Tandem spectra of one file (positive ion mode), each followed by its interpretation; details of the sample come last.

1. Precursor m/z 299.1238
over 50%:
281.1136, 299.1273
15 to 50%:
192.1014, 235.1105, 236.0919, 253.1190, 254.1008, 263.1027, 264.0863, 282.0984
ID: Candidate ion formulas, none certain: C13H19N2O6+ (56% of fragment height). The first would be C13H18N2O6 as [M+H]+. Assuming C13H19N2O6+: peaks explained: 282.0984 C13H16NO6+, 281.1136 C13H17N2O5+, 264.0863 C13H14NO5+, 263.1027 C13H15N2O4+, 253.1190 C12H17N2O4+, 236.0919 C12H14NO4+, 192.1014 C11H14NO2+. Mass differences fit NH3 to 282.0984, H2O to 281.1136, H2O + NH3 to 264.0863, CH2O2 to 253.1190. tR 101 s.

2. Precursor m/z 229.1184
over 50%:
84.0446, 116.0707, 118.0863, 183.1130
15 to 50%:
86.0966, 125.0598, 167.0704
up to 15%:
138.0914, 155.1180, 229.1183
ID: [M+H]+ of C10H16N2O4; a weak lead is Pyroglutamylvaline, CC(C)C(NC(=O)C1CCC(=O)N1)C(=O)O or something close to it. Class: Carboxylic acids and derivatives. Estimated probability 0.59. tR 131 s.
Possible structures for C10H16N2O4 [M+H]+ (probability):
Pyroglutamylvaline, CC(C)C(NC(=O)C1CCC(=O)N1)C(=O)O 0.59
3-(3,6-dioxo-5-propan-2-ylpiperazin-2-yl)propanoic acid, CC(C)C1NC(=O)C(CCC(=O)O)NC1=O 0.04
other 0.37
Peak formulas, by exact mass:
84.0446 C4H6NO+
86.0966 C5H12N+
116.0707 C5H10NO2+
118.0863 C5H12NO2+
125.0598 C7H9O2+
138.0914 C8H12NO+
155.1180 C8H15N2O+
167.0704 C9H11O3+
183.1130 C9H15N2O2+
229.1183 precursor

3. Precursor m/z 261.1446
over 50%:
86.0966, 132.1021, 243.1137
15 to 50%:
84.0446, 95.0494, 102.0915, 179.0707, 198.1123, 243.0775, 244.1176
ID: [M+H]+ of C11H20N2O5; a weak lead is gamma-Glutamylleucine, CC(C)CC(NC(=O)CCC(N)C(=O)O)C(=O)O or something close to it. Class: Carboxylic acids and derivatives. Estimated probability 0.54. tR 160 s.
Possible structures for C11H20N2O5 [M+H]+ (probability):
gamma-Glutamylleucine, CC(C)CC(NC(=O)CCC(N)C(=O)O)C(=O)O 0.24
gamma-Glu-Ile, CCC(C)C(NC(=O)CCC(N)C(=O)O)C(=O)O 0.10
2-[[(4S)-4-amino-4-carboxybutanoyl]amino]hexanoic acid, CCCCC(NC(=O)CCC(N)C(=O)O)C(=O)O 0.05
other 0.61
Peak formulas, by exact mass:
84.0446 C4H6NO+
86.0966 C5H12N+
95.0494 C6H7O+
102.0915 C5H12NO+
132.1021 C6H14NO2+
179.0707 C10H11O3+
198.1123 C10H16NO3+
244.1176 C11H18NO5+

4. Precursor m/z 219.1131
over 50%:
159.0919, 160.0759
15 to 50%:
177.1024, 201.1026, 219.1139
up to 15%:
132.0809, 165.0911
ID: [M+H]+ of C12H14N2O2; a weak lead is N-Acetylserotonin, CC(=O)NCCc1c[nH]c2ccc(O)cc12 or something close to it. Class: Indoles and derivatives. Estimated probability 0.52. tR 232 s.
Possible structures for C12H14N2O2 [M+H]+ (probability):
N-Acetylserotonin, CC(=O)NCCc1c[nH]c2ccc(O)cc12 0.10
N-[2-(2-oxo-1,3-dihydroindol-3-yl)ethyl]acetamide, CC(=O)NCCC1C(=O)Nc2ccccc21 0.09
1-acetyl-1,2,3,3a,8,8ahexahydropyrrolo[2,3-b]indol-3a-ol, CC(=O)N1CCC2(O)c3ccccc3NC12 0.04
other 0.77
Peak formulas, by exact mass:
132.0809 C9H10N+
159.0919 C10H11N2+
160.0759 C10H10NO+
165.0911 C10H13O2+
177.1024 C10H13N2O+
201.1026 C12H13N2O+
219.1139 precursor

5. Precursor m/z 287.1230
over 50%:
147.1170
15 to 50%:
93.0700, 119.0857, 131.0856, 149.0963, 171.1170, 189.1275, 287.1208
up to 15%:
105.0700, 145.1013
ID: Candidate ion formulas, none certain: C14H24O2PS+ (94% of fragment height). By mass alone: 171.1170 C13H15+, 149.0963 C10H13O+, 147.1170 C11H15+, 145.1013 C11H13+, 131.0856 C10H11+, 119.0857 C9H11+, 105.0700 C8H9+, 93.0700 C7H9+. tR 278 s.

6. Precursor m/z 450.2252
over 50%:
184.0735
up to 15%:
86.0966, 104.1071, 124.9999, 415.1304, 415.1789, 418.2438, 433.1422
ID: Candidate ion formulas, none certain: C20H37NO8P+ (63% of fragment height). By mass alone: 104.1071 C5H14NO+, 86.0966 C5H12N+. tR 284 s.

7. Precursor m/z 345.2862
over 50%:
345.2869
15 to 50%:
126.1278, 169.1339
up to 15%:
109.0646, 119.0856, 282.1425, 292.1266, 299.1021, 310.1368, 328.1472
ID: By mass alone: 169.1339 C9H17N2O+, 126.1278 C8H16N+, 119.0856 C9H11+, 109.0646 C7H9O+. tR 316 s.

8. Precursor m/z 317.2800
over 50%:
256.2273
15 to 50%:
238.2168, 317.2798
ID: Tentative composition C17H37N2O3+. Estimated probability 0.87. tR 319 s.
Peak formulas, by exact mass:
238.2168 C15H28NO+
256.2273 C15H30NO2+
317.2798 precursor

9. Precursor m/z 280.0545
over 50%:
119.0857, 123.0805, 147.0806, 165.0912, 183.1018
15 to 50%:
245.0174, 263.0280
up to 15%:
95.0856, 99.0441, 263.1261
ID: C10H19BrNO3+; most likely C10H15BrO3 as [M+NH4]+. No structure assigned. Estimated probability 0.91. tR 378 s.
Peak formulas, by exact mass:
95.0856 C7H11+
99.0441 C5H7O2+
119.0857 C9H11+
123.0805 C8H11O+
147.0806 C10H11O+
245.0174 C10H14BrO2+
263.0280 C10H16BrO3+

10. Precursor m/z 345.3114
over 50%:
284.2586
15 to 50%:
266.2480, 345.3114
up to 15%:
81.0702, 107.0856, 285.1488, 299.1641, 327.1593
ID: Candidate ion formulas, none certain: C19H41N2O3+ (70% of fragment height). tR 400 s.

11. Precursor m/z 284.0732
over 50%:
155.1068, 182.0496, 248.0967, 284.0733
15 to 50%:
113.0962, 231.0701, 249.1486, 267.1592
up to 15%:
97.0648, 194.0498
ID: Mass differences fit HCl to 248.0967. By mass alone: 97.0648 C6H9O+. tR 449 s.

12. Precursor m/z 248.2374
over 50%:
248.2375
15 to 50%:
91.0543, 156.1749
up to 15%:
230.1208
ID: Likely Benzyl-dimethyl-octylammonium, CCCCCCCC[N+](C)(C)Cc1ccccc1 (C17H30N, [M]+). Class: Benzene and substituted derivatives. Estimated probability 0.75. tR 458 s.
Possible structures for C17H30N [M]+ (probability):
Benzyl-dimethyl-octylammonium, CCCCCCCC[N+](C)(C)Cc1ccccc1 0.75
other 0.25
Peak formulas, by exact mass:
91.0543 C7H7+ benzyl/tropylium
156.1749 C10H22N+
248.2375 precursor

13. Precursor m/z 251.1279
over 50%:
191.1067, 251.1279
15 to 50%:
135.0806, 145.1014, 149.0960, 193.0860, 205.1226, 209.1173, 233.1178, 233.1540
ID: C14H19O4+; most likely C14H18O4 as [M+H]+. No structure assigned. Estimated probability 0.84. tR 460 s.
Peak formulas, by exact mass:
135.0806 C9H11O+
145.1014 C11H13+
149.0960 C10H13O+
191.1067 C12H15O2+
193.0860 C11H13O3+
205.1226 C13H17O2+
209.1173 C12H17O3+
233.1178 C14H17O3+
251.1279 precursor

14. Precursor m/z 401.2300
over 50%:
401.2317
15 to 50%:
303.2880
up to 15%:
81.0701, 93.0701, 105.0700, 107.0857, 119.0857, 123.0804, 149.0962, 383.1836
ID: C22H34NaO5+; most likely C22H34O5 as [M+Na]+. No structure assigned. A better scan would help confirm this. Estimated probability 0.89. tR 498 s.
Peak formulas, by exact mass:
81.0701 C6H9+
93.0701 C7H9+
105.0700 C8H9+
107.0857 C8H11+
119.0857 C9H11+
123.0804 C8H11O+
149.0962 C10H13O+
401.2317 precursor

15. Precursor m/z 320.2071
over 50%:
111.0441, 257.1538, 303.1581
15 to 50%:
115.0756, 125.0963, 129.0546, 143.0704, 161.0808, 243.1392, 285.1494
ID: By mass alone: 161.0808 C7H13O4+, 143.0704 C7H11O3+, 129.0546 C6H9O3+, 125.0963 C8H13O+, 115.0756 C6H11O2+, 111.0441 C6H7O2+. tR 510 s.

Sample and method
Source given for the study: Ocean Environmental Samples
MS platform: Q Exactive
Method: Q Exactive
Dataset: 220420 EcoHABMBARI0421 EnvMetabOrbi
